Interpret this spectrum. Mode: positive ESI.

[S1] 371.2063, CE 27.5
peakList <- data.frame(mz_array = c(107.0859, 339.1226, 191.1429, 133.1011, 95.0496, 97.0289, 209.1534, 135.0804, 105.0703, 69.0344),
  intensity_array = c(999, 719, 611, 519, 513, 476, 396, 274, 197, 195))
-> Ion C19H31O7+, likely [M+H]+ of C19H30O7; structure open. (p = 0.88).
Peak formulas, by exact mass: 209.1534 C13H21O2+; 191.1429 C13H19O+; 135.0804 C9H11O+; 133.1011 C10H13+; 107.0859 C8H11+; 105.0703 C8H9+; 97.0289 C5H5O2+; 95.0496 C6H7O+; 69.0344 C4H5O+
